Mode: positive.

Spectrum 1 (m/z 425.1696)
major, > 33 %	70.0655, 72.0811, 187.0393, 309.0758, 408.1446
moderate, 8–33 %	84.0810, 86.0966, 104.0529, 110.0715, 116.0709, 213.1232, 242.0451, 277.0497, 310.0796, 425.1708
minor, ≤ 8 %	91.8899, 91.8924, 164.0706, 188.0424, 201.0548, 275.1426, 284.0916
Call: Fragments with one fitting formula: 116.0709 C5H10NO2+, 110.0715 C5H8N3+, 86.0966 C5H12N+, 84.0810 C5H10N+, 72.0811 C4H10N+, 70.0655 C4H8N+. Ranked ion formulas (unconfirmed): C15H29N4O8S+ (score 0.35, explains 90%). Retention 1.9 min.

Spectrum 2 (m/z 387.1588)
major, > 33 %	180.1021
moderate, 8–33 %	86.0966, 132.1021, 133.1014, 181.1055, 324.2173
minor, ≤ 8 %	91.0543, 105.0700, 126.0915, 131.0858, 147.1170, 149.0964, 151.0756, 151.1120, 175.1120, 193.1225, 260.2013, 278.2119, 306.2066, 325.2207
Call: Fragments with one fitting formula: 151.1120 C10H15O+, 132.1021 C6H14NO2+, 86.0966 C5H12N+. Ranked ion formulas (unconfirmed): C20H24ClN4O2+ (score 0.30, explains 74%); C17H27N2O6S+ (score 0.28, explains 74%). Retention 2.9 min.

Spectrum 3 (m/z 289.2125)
major, > 33 %	84.0810 [C5H10N+], 130.1229 [C7H16NO+], 132.0844
moderate, 8–33 %	72.0812 [C4H10N+], 86.0966 [C5H12N+], 219.1384, 237.1490, 274.1075
minor, ≤ 8 %	70.0655 [C4H8N+], 81.0702 [C6H9+], 85.0649 [C5H9O+], 88.0395 [C3H6NO2+], 93.0701 [C7H9+], 95.0857 [C7H11+], 107.0857 [C8H11+], 119.0858 [C9H11+], 133.1013, 159.1170 [C12H15+], 235.1334, 243.1705 [C12H23N2O3+ (C2H6O lost)], 255.1595, 289.2126 [C14H29N2O4+ precursor]
Call: Ion formula C14H29N2O4+; adduct and structure open. This ion alone may not settle the call. (p = 0.93). Retention 2.1 min.

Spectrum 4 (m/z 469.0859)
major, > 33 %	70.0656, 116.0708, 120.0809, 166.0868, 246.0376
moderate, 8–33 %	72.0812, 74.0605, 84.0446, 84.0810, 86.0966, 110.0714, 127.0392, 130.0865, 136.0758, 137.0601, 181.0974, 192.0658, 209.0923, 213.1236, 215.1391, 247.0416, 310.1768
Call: Fragments with one fitting formula: 166.0868 C9H12NO2+, 137.0601 C8H9O2+, 136.0758 C8H10NO+, 130.0865 C6H12NO2+, 127.0392 C6H7O3+, 120.0809 C8H10N+, 116.0708 C5H10NO2+, 110.0714 C5H8N3+, 86.0966 C5H12N+, 84.0810 C5H10N+, 84.0446 C4H6NO+, 74.0605 C3H8NO+, 72.0812 C4H10N+, 70.0656 C4H8N+. Ranked ion formulas (unconfirmed): C20H18N2NaO10+ (score 0.34, explains 92%); C16H22ClN2O12+ (score 0.27, explains 95%). Retention 0.5 min.

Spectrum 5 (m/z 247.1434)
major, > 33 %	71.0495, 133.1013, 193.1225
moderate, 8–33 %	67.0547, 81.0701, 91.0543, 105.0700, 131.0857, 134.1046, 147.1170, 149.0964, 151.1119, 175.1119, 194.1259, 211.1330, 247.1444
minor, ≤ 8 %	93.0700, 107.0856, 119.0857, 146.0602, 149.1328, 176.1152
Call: Fragments with one fitting formula: 151.1119 C10H15O+, 149.1328 C11H17+, 149.0964 C10H13O+, 147.1170 C11H15+, 131.0857 C10H11+, 119.0857 C9H11+, 107.0856 C8H11+, 105.0700 C8H9+, 93.0700 C7H9+, 91.0543 C7H7+, 81.0701 C6H9+, 71.0495 C4H7O+, 67.0547 C5H7+. Retention 2.3 min.

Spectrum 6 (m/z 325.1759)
major, > 33 %	70.0655 [C4H8N+], 84.0810 [C5H10N+], 130.0865 [C6H12NO2+], 325.1762 [C16H25N2O5+ precursor]
moderate, 8–33 %	86.0966 [C5H12N+], 108.0446 [C6H6NO+], 110.0714, 116.0707 [C5H10NO2+], 126.0552 [C6H8NO2+], 156.0772, 183.1494 [C10H19N2O+], 200.1284 [C10H18NO3+], 211.1443 [C11H19N2O2+], 213.1238 [C10H17N2O3+]
minor, ≤ 8 %	72.0811 [C4H10N+], 85.0650 [C5H9O+], 88.0759 [C4H10NO+], 105.0700 [C8H9+], 122.0713, 122.0966 [C8H12N+], 191.1068 [C12H15O2+], 193.1223 [C12H17O2+]
Call: Tentative composition C16H25N2O5+. This ion alone may not settle the call. (p = 0.88). Retention 0.7 min.

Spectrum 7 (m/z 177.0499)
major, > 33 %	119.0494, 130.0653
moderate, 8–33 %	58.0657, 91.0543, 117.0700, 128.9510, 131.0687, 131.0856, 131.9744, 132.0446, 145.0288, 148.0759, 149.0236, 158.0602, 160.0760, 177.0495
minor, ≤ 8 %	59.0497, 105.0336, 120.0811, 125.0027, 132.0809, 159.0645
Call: Fragments with one fitting formula: 130.0653 C9H8N+, 117.0700 C9H9+, 91.0543 C7H7+. Retention 2.1 min.

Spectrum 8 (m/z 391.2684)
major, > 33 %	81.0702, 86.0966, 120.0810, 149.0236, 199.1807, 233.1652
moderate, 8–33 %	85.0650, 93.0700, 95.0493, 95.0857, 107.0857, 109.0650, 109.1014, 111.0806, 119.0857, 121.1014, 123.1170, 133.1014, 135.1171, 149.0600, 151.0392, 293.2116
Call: Fragments with one fitting formula: 123.1170 C9H15+, 120.0810 C8H10N+, 119.0857 C9H11+, 111.0806 C7H11O+, 109.1014 C8H13+, 109.0650 C7H9O+, 107.0857 C8H11+, 95.0857 C7H11+, 95.0493 C6H7O+, 93.0700 C7H9+, 86.0966 C5H12N+, 85.0650 C5H9O+, 81.0702 C6H9+. Retention 3.0 min.

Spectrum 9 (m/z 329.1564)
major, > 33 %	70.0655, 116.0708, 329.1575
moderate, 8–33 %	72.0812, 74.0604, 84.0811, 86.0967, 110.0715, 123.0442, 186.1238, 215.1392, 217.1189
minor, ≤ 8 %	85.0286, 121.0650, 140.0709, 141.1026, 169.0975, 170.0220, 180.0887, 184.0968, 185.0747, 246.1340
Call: Fragments with one fitting formula: 123.0442 C7H7O2+, 121.0650 C8H9O+, 116.0708 C5H10NO2+, 110.0715 C5H8N3+, 86.0967 C5H12N+, 85.0286 C4H5O2+, 84.0811 C5H10N+, 74.0604 C3H8NO+, 72.0812 C4H10N+, 70.0655 C4H8N+. Retention 0.8 min.

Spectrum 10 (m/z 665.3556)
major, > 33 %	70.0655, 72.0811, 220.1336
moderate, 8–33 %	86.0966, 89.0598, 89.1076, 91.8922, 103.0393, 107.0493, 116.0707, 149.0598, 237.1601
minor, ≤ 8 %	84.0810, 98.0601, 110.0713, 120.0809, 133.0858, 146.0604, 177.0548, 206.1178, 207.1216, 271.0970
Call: Fragments with one fitting formula: 120.0809 C8H10N+, 116.0707 C5H10NO2+, 110.0713 C5H8N3+, 107.0493 C7H7O+, 103.0393 C4H7O3+, 98.0601 C5H8NO+, 89.1076 C4H13N2+, 89.0598 C4H9O2+, 86.0966 C5H12N+, 84.0810 C5H10N+, 72.0811 C4H10N+, 70.0655 C4H8N+. Retention 2.7 min.

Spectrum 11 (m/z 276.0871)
major, > 33 %	69.0339 [C4H5O+], 116.1072, 162.0553 [C9H8NO2+], 176.1072 [C11H14NO+ (C3O4 lost)], 190.0868 [C11H12NO2+ (C3H2O3 lost)], 218.0815 [C12H12NO3+ (C2H2O2 lost)], 276.0869 [C14H14NO5+ precursor]
moderate, 8–33 %	55.0548 [C4H7+], 84.0447 [C4H6NO+], 86.0966, 101.0599 [C5H9O2+], 111.0442 [C6H7O2+], 123.0440 [C7H7O2+], 134.0327, 146.0603 [C9H8NO+], 148.0761 [C9H10NO+], 186.0916 [C12H12NO+ (C2H2O4 lost)], 188.0707 [C11H10NO2+ (C3H4O3 lost)], 193.1336, 231.0770, 231.1134, 253.9881
Call: Tentative composition C14H14NO5+. This scan alone may not settle the call. (p = 0.88). Retention 1.5 min.
Chance of each structure for C14H13NO5 [M+H]+: CC=CC(=O)OCC(=O)c1ccc2c(c1)NC(=O)CO2: 0.30 | O=C(O)c1ccc(NC(=O)C2CC2)c(C2OC=CO2)c1: 0.07 | O=C1COc2ccc(C(=O)COC(=O)C3CC3)cc2N1: 0.04 | O=C(O)C(=Cc1ccc2c(c1)OCO2)NC(=O)C1CC1 (in silico): 0.03 | something else: 0.56

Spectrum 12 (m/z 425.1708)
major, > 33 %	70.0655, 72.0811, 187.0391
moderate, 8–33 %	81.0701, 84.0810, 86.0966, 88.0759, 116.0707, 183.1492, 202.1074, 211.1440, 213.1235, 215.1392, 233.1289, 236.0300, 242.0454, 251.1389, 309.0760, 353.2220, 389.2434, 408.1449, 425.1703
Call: Neutral losses: NH3 to 408.1449. Ranked ion formulas (unconfirmed): C23H25N2O6+ (score 0.76, explains 87%); C15H29N4O8S+ (score 0.16, explains 87%). Top candidate: [M+H]+ of C23H24N2O6. Assuming C23H25N2O6+: assigned ions: 408.1449 C23H22NO6+, 309.0760 C18H13O5+, 251.1389 C13H19N2O3+, 242.0454 C13H8NO4+, 233.1289 C13H17N2O2+, 213.1235 C10H17N2O3+, 211.1440 C11H19N2O2+, 202.1074 C9H16NO4+, 187.0391 C11H7O3+, 116.0707 C5H10NO2+, 88.0759 C4H10NO+, 86.0966 C5H12N+, 84.0810 C5H10N+, 81.0701 C6H9+, 72.0811 C4H10N+, 70.0655 C4H8N+. Retention 2.4 min.

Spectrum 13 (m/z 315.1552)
major, > 33 %	149.0600 [C9H9O2+]
moderate, 8–33 %	86.0966 [C5H12N+], 105.0337 [C7H5O+], 112.0758 [C6H10NO+], 140.0708 [C7H10NO2+], 150.0633, 156.0658 [C7H10NO3+], 156.1022 [C8H14NO2+], 183.0766 [C8H11N2O3+], 270.2067, 271.1657 [C13H23N2O4+ (CO2 lost)]
minor, ≤ 8 %	70.0655 [C4H8N+], 81.0702 [C6H9+], 84.0810 [C5H10N+], 93.0700 [C7H9+], 105.0700 [C8H9+], 109.1014 [C8H13+], 123.0442 [C7H7O2+], 132.1022 [C6H14NO2+], 233.1172, 252.1961, 269.1494 [C13H21N2O4+ (CH2O2 lost)]
Call: Tentative composition C14H23N2O6+. (p = 0.70). Retention 2.7 min.

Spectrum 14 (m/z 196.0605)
major, > 33 %	124.0396 [C6H6NO2+ (C3H4O2 lost)], 136.0396 [C7H6NO2+ (C2H4O2 lost)], 154.0500 [C7H8NO3+ (C2H2O lost)], 196.0602 [C9H10NO4+ precursor]
moderate, 8–33 %	69.0451, 83.0606, 89.0599, 108.0445 [C6H6NO+ (C3H4O3 lost)], 110.0602 [C6H8NO+ (C3H2O3 lost)], 126.0551 [C6H8NO2+ (C3H2O2 lost)], 126.9721, 131.9512, 136.0477, 136.0759, 139.1233, 149.9618, 150.0553 [C8H8NO2+ (CH2O2 lost)], 150.0919, 153.1025, 172.9777, 178.0501 [C9H8NO3+ (H2O lost)], 180.0885
Call: Ion C9H10NO4+, likely [M+H]+ of C9H9NO4; structure open. (p = 0.81). Retention 1.4 min.

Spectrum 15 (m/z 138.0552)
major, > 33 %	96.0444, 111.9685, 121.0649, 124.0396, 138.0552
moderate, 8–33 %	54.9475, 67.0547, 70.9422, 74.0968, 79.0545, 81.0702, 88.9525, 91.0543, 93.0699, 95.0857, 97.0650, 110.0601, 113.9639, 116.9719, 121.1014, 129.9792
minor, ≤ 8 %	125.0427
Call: Ion formula C7H8NO2+; adduct and structure open. Retention 1.6 min.

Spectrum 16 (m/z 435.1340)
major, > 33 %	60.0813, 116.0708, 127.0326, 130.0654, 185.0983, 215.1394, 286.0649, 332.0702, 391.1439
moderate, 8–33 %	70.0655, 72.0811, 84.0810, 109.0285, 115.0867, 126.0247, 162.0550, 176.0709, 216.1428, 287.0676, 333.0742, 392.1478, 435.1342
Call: Neutral losses: CO2 to 391.1439. Ranked ion formulas (unconfirmed): C19H23N4O6S+ (score 0.68, explains 89%). Top candidate: [M+H]+ of C19H22N4O6S. Assuming C19H23N4O6S+: fragments: 391.1439 C18H23N4O4S+, 332.0702 C15H14N3O4S+, 286.0649 C14H12N3O2S+, 176.0709 C10H10NO2+, 162.0550 C9H8NO2+, 130.0654 C9H8N+, 127.0326 C5H7N2S+, 116.0708 C5H10NO2+, 115.0867 C5H11N2O+, 109.0285 C6H5O2+, 84.0810 C5H10N+, 72.0811 C4H10N+, 70.0655 C4H8N+, 60.0813 C3H10N+. Retention 0.6 min.

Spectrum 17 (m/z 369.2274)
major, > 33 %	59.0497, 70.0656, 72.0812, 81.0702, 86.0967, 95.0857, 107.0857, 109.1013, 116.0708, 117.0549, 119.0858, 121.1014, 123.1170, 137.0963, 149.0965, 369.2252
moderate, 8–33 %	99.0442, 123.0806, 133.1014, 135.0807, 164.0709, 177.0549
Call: Fragments with one fitting formula: 149.0965 C10H13O+, 137.0963 C9H13O+, 135.0807 C9H11O+, 123.1170 C9H15+, 123.0806 C8H11O+, 119.0858 C9H11+, 117.0549 C5H9O3+, 116.0708 C5H10NO2+, 109.1013 C8H13+, 107.0857 C8H11+, 99.0442 C5H7O2+, 95.0857 C7H11+, 86.0967 C5H12N+, 81.0702 C6H9+, 72.0812 C4H10N+, 70.0656 C4H8N+, 59.0497 C3H7O+. Retention 2.9 min.

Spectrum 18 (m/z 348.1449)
major, > 33 %	285.1125 [C17H17O4+ (CH5NO2 lost)]
moderate, 8–33 %	81.0701 [C6H9+], 93.0700 [C7H9+], 95.0856 [C7H11+], 107.0493 [C7H7O+], 121.1014, 135.1170, 189.0547 [C11H9O3+], 225.0912 [C15H13O2+], 267.1020 [C17H15O3+ (CH7NO3 lost)], 277.2166, 286.1160, 295.0968 [C18H15O4+ (2 H2O + NH3 lost)]
minor, ≤ 8 %	67.0547 [C5H7+], 85.0650 [C5H9O+], 99.0806 [C6H11O+], 107.0856 [C8H11+], 109.1014 [C8H13+], 133.1014, 249.0914 [C17H13O2+ (CH9NO4 lost)], 268.1055, 295.2274
Call: Tentative composition C18H22NO6+. (p = 0.57). Retention 2.9 min.

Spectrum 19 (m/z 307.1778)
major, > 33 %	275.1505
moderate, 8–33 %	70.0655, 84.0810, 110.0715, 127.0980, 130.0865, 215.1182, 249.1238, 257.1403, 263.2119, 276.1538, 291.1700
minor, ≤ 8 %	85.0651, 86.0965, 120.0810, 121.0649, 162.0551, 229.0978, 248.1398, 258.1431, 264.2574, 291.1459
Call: Neutral losses: CH4O to 275.1505. Fragments with one fitting formula: 130.0865 C6H12NO2+, 127.0980 C5H11N4+, 120.0810 C8H10N+, 110.0715 C5H8N3+, 86.0965 C5H12N+, 84.0810 C5H10N+, 70.0655 C4H8N+. Retention 1.3 min.

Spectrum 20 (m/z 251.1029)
major, > 33 %	70.0655 [C4H8N+], 116.0708 [C5H10NO2+], 121.0649 [C8H9O+], 139.0504 [C6H7N2O2+], 162.0551 [C9H8NO2+ (C3H7NO2 lost)], 208.0605 [C10H10NO4+ (C2H5N lost)], 234.0961
moderate, 8–33 %	107.0491 [C7H7O+], 109.0650 [C7H9O+], 133.0647 [C9H9O+], 135.0805 [C9H11O+], 136.0759 [C8H10NO+], 153.0548 [C8H9O3+ (C4H6N2O lost)], 153.0912 [C9H13O2+ (C3H2N2O2 lost)], 157.0609 [C6H9N2O3+ (C6H6O lost)], 190.0501 [C10H8NO3+ (C2H7NO lost)], 191.1068, 208.0808, 209.0641, 227.0229, 235.0976, 236.0922
Call: Ion C12H15N2O4+, likely [M+H]+ of C12H14N2O4; structure open. (p = 0.79). Retention 1.8 min.

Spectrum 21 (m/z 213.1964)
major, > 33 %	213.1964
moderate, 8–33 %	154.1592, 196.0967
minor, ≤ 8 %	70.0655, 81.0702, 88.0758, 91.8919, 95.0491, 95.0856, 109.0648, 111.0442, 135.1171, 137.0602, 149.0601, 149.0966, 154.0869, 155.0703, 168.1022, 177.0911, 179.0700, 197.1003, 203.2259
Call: Fragments with one fitting formula: 154.1592 C10H20N+, 95.0856 C7H11+, 88.0758 C4H10NO+, 81.0702 C6H9+, 70.0655 C4H8N+. Retention 1.6 min.

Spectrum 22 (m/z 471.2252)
major, > 33 %	70.0655 [C4H8N+], 72.0811 [C4H10N+], 86.0966 [C5H12N+], 114.1028 [C5H12N3+], 126.0221, 131.1293 [C5H15N4+], 255.1018 [C16H15O3+], 297.1125 [C18H17O4+]
moderate, 8–33 %	60.0561, 81.0701 [C6H9+], 84.0809 [C5H10N+], 95.0857 [C7H11+], 97.0761 [C5H9N2+], 98.0601 [C5H8NO+], 109.1013 [C8H13+], 116.0709 [C5H10NO2+], 119.0857 [C9H11+], 133.1014, 157.1086 [C6H13N4O+], 177.0549 [C10H9O3+], 221.1537 [C14H21O2+], 471.2236 [C24H31N4O6+ precursor]
Call: Tentative composition C24H31N4O6+. (p = 0.59). Retention 2.7 min.

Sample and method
Source: Mus musculus
MS platform: Q Exactive
Material: feces
Method: C18 positive mode DDA Q Exactive
Data set: Maternal Infant Mouse Antibiotics
